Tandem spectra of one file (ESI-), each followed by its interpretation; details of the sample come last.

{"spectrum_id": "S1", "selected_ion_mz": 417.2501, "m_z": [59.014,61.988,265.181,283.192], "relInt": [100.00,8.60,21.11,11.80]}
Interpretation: Best ion formula, uncertain: C21H37O8-. Estimated probability 0.52. Collision energy 27.5.
Peak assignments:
- m/z 283.192 C16H27O4-
- m/z 265.181 C16H25O3-
- m/z 59.014 C2H3O2-

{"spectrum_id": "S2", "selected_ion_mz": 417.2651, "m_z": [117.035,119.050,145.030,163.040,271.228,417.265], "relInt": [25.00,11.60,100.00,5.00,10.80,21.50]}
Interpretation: [M-H]- of C25H38O5; probably O=C(O)CCCCCCCCCCCCCCCOC(=O)C=Cc1ccc(O)cc1 or a near isomer. Class: Cinnamic acids and derivatives. Estimated probability 0.75. Collision energy 27.5.
Peak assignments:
- m/z 417.265 C25H37O5- (precursor)
- m/z 271.228 C16H31O3-
- m/z 163.040 C9H7O3-
- m/z 145.030 C9H5O2-
- m/z 119.050 C8H7O-
- m/z 117.035 C8H5O-
Possible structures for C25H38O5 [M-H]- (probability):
- O=C(O)CCCCCCCCCCCCCCCOC(=O)C=Cc1ccc(O)cc1: 0.75
- none of these: 0.25

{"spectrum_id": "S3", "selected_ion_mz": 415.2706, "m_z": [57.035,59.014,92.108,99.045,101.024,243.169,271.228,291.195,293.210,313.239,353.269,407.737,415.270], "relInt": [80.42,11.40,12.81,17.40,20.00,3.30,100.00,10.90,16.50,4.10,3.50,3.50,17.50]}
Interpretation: Best ion formula, uncertain: C22H39O7-. Estimated probability 0.83. Collision energy 27.5.
Peak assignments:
- m/z 415.270 C22H39O7- (precursor)
- m/z 313.239 C18H33O4-
- m/z 271.228 C16H31O3-
- m/z 101.024 C4H5O3-
- m/z 99.045 C5H7O2-
- m/z 59.014 C2H3O2-
- m/z 57.035 C3H5O-

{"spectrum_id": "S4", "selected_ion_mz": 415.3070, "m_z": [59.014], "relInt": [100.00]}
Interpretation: C23H43O6-; most likely C23H44O6 as [M-H]-. No structure assigned. Estimated probability 0.75. Collision energy 27.5.
Peak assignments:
- m/z 59.014 C2H3O2-

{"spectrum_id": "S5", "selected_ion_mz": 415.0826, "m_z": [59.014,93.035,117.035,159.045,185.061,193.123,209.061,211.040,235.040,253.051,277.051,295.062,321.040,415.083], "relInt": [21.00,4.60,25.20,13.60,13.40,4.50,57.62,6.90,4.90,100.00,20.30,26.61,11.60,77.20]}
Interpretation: C24H15O7-; most likely C24H16O7 as [M-H]-. No structure assigned. Estimated probability 0.72. Collision energy 27.5.
Peak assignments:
- m/z 415.083 C24H15O7- (precursor)
- m/z 295.062 C17H11O5-
- m/z 277.051 C17H9O4-
- m/z 253.051 C15H9O4-
- m/z 211.040 C13H7O3-
- m/z 209.061 C14H9O2-
- m/z 185.061 C12H9O2-
- m/z 159.045 C10H7O2-
- m/z 117.035 C8H5O-
- m/z 93.035 C6H5O-
- m/z 59.014 C2H3O2-
Possible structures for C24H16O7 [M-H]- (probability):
- (7-hydroxy-4-oxo-3-phenylchromen-2-yl) 2-acetyloxybenzoate, CC(=O)Oc1ccccc1C(=O)Oc1oc2cc(O)ccc2c(=O)c1-c1ccccc1: 0.14
- O=C1CC(c2cccc(O)c2)c2c(cc(O)c3c(=O)cc(-c4ccc(O)cc4)oc23)O1: 0.09
- O=C1CC(c2ccc(O)cc2)c2c(cc(O)c3c(=O)cc(-c4ccc(O)cc4)oc23)O1: 0.06
- (5-hydroxy-4-oxo-2-phenylchromen-7-yl) 2-acetyloxybenzoate, CC(=O)Oc1ccccc1C(=O)Oc1cc(O)c2c(=O)cc(-c3ccccc3)oc2c1: 0.05
- none of these: 0.66

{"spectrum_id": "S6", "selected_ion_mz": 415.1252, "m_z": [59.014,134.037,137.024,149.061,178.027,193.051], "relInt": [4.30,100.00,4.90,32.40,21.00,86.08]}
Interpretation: Tentatively COc1cc(C=CC(=O)O)ccc1OC1OC(CO)C(O)C(O)C1O or a related isomer (C16H20O9, [M+CH3COO]-). Class: Organooxygen compounds. Estimated probability 0.51. Collision energy 27.5.
Peak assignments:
- m/z 193.051 C10H9O4-
- m/z 178.027 C9H6O4-•
- m/z 149.061 C9H9O2-
- m/z 137.024 C7H5O3-
- m/z 134.037 C8H6O2-•
- m/z 59.014 C2H3O2-
Possible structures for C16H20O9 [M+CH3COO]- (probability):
- COc1cc(C=CC(=O)O)ccc1OC1OC(CO)C(O)C(O)C1O: 0.13
- COc1ccc(C=CC(=O)O)cc1OC1OC(CO)C(O)C(O)C1O: 0.03
- none of these: 0.84

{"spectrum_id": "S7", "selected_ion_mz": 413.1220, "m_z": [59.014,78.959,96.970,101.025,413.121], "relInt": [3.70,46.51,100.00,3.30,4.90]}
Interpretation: C15H26O11P-; most likely C15H27O11P as [M-H]-. No structure assigned. Estimated probability 0.71. Collision energy 27.5.
Peak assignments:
- m/z 413.121 C15H26O11P- (precursor)
- m/z 96.970 H2O4P-
- m/z 78.959 O3P-

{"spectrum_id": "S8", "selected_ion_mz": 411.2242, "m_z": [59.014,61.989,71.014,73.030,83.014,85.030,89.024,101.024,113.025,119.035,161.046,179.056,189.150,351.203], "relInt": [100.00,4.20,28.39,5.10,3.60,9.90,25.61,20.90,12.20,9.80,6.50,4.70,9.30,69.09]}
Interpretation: C18H35O10-; most likely C16H32O8 as [M+CH3COO]-. No structure assigned. Class: Fatty Acyls. Estimated probability 0.86. Collision energy 27.5.
Peak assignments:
- m/z 351.203 C16H31O8-
- m/z 189.150 C10H21O3-
- m/z 179.056 C6H11O6-
- m/z 161.046 C6H9O5-
- m/z 119.035 C4H7O4-
- m/z 113.025 C5H5O3-
- m/z 101.024 C4H5O3-
- m/z 89.024 C3H5O3-
- m/z 85.030 C4H5O2-
- m/z 73.030 C3H5O2-
- m/z 71.014 C3H3O2-
- m/z 59.014 C2H3O2-

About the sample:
Source given for the study: Cycas revoluta
Acquired on: Q Exactive
Dataset: Reference metabolome of Cycas revoluta, several tissues, redundant spectra removed
